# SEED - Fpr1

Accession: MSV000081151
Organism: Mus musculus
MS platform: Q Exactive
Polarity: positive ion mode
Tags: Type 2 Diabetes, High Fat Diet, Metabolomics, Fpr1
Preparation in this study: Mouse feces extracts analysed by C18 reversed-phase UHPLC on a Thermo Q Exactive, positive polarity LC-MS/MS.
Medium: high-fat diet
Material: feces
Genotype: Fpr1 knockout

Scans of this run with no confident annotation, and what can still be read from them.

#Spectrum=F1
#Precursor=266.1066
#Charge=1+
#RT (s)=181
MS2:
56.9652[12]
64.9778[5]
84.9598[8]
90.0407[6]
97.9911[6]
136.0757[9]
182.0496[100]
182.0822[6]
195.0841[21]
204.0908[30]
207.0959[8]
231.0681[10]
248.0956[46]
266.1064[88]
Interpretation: [M+H]+ of C11H15N5OS, probably CSc1nc(NCC=C(C)CO)c2[nH]cnc2n1. Likely class: Imidazopyrimidines. This scan alone may not settle the call. (p = 0.74).
Structure candidates for C11H15N5OS [M+H]+, most likely first: CSc1nc(NCC=C(C)CO)c2[nH]cnc2n1, p=74%; not listed, p=26%
Peak formulas, by exact mass: 266.1064 C11H16N5OS+ (precursor); 248.0956 C11H14N5S+ (loss of H2O); 182.0496 C6H8N5S+ (piece *Nc1nc(SC)nc2nc[nH]c12); 136.0757 C8H10NO+ (loss of C3H6N4S)

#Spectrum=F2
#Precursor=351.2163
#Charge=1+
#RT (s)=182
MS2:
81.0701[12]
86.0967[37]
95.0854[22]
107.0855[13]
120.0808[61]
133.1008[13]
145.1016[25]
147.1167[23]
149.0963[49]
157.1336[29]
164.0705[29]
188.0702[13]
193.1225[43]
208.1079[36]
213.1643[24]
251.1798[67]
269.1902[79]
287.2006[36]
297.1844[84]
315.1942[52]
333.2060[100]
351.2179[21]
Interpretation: Losses from the precursor: H2O to 333.2060, 2 H2O to 315.1942, 3 H2O to 297.1844, CH2O2 + H2O to 287.2006. Small ions: 157.1336 C8H17N2O+, 149.0963 C10H13O+, 147.1167 C11H15+, 145.1016 C11H13+, 133.1008 C10H13+, 120.0808 C8H10N+, 107.0855 C8H11+, 95.0854 C7H11+, 86.0967 C5H12N+, 81.0701 C6H9+. Formula: undetermined. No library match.

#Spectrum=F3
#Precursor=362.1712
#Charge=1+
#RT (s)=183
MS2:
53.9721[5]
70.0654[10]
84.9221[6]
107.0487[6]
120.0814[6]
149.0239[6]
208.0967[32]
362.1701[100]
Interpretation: Candidate ion formulas, none certain: C18H24N3O5+ 0.59; C16H29NO6P+ 0.08. Top candidate: [M+H]+ of C18H23N3O5. Assuming C18H24N3O5+: fragment formulas: 208.0967 C11H14NO3+, 149.0239 C8H5O3+, 120.0814 C8H10N+, 107.0487 C7H7O+, 70.0654 C4H8N+. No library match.

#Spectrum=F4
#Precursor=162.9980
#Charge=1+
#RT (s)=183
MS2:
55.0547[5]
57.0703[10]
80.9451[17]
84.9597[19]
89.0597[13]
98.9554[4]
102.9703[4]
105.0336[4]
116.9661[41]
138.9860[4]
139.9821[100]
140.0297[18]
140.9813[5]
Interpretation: Likely inorganic or metal-containing ion. (p = 0.80)

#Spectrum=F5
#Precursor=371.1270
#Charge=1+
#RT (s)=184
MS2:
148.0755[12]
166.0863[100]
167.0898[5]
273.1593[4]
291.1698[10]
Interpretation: Losses from the precursor: SO3 to 291.1698. Candidate ion formulas, none certain: C16H23N2O6S+ 0.80. Top candidate: [M+H]+ of C16H22N2O6S. Assuming C16H23N2O6S+: fragment formulas: 291.1698 C16H23N2O3+, 273.1593 C16H21N2O2+, 166.0863 C9H12NO2+, 148.0755 C9H10NO+. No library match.

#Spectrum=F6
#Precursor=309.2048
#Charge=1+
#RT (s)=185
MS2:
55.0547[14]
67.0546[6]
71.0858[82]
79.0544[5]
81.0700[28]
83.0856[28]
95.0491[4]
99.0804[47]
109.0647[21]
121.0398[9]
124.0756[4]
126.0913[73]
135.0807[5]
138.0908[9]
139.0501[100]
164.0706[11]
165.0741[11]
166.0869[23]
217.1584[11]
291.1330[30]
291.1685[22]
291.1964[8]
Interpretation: The ion is C18H29O4+. This scan alone may not settle the call.

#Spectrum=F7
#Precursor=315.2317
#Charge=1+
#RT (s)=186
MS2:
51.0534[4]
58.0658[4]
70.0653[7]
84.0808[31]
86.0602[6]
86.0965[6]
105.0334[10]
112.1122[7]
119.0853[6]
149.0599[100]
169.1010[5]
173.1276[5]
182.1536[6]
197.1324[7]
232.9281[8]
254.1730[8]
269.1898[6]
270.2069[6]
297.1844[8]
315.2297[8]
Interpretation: Small ions: 169.1010 C13H13+, 119.0853 C9H11+, 112.1122 C7H14N+, 86.0965 C5H12N+, 86.0602 C4H8NO+, 84.0808 C5H10N+, 70.0653 C4H8N+. Formula: undetermined. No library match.

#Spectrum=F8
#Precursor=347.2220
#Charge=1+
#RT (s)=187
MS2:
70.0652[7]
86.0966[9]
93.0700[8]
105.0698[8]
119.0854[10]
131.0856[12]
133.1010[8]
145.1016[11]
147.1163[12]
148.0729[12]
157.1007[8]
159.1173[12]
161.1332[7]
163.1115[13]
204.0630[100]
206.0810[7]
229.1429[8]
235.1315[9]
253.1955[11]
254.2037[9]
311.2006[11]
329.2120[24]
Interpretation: The ion is C21H31O4+. (p = 0.91).
Structure candidates, most likely first: CC12CCC(O)CC1=CCC1C2CCC2(C)C3C4COC12OC3CO4 as [M+H]+, p=14%; CC12OCC34C(O)CC5C(CC=C6CC(O)CCC65C)C3(CCC14)O2 as [M+H]+, p=6%; Tetrahydrocortisone, CC12CCC(O)CC1CCC1C2C(=O)CC2(C)C1CCC2(O)C(=O)CO as [M+H-H2O]+, p=6%; CC1OC(=O)C23CCC4C(CC=C5CC(O)CCC54C)C2(O)CCC13 as [M+H]+, p=5%; not listed, p=69%
Peak formulas, by exact mass: 329.2120 C21H29O3+ (loss of H2O); 311.2006 C21H27O2+ (loss of 2 H2O); 253.1955 C19H25+ (loss of C2H6O4); 229.1429 C12H21O4+ (loss of C9H10); 163.1115 C11H15O+ (loss of C10H16O3); 161.1332 C12H17+ (loss of C9H14O4); 159.1173 C12H15+ (loss of C9H16O4); 157.1007 C12H13+ (loss of C9H18O4); 147.1163 C11H15+; 145.1016 C11H13+; 133.1010 C10H13+; 131.0856 C10H11+; 119.0854 C9H11+; 105.0698 C8H9+; 93.0700 C7H9+
